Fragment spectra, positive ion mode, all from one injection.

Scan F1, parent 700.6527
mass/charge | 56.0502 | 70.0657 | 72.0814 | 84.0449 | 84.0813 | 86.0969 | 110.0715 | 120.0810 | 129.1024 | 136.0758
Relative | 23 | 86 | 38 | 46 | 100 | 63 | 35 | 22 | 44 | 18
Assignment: Small ions: 86.0969 C5H12N+, 84.0813 C5H10N+, 70.0657 C4H8N+. Possible markers: 86.0969 (leucine or isoleucine immonium), 84.0813 (lysine or pipecolate immonium), 70.0657 (proline immonium). RT 364 s.

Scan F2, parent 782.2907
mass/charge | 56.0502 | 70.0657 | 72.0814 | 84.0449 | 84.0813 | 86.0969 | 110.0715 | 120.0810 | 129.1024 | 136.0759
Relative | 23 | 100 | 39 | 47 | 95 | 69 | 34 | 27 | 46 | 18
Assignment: Small ions: 86.0969 C5H12N+, 84.0813 C5H10N+, 70.0657 C4H8N+. Possible markers: 84.0813 (lysine or pipecolate immonium), 70.0657 (proline immonium). RT 364 s.

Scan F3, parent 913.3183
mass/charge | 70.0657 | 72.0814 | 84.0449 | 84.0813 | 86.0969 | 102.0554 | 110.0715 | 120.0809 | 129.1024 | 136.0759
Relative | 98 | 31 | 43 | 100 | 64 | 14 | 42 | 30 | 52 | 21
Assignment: Small ions: 86.0969 C5H12N+, 84.0813 C5H10N+, 70.0657 C4H8N+. Possible markers: 86.0969 (leucine or isoleucine immonium), 84.0813 (lysine or pipecolate immonium), 70.0657 (proline immonium). RT 365 s.

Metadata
Sample origin: Golden Syrian hamster
Instrument: Q Exactive Plus
Study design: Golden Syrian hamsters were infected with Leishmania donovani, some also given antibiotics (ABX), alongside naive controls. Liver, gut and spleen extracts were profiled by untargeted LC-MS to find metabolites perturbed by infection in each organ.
Run details: health: uninfected; method: C8 column, positive mode, Q Exactive Plus; material: liver; treatment: antibiotics
Study: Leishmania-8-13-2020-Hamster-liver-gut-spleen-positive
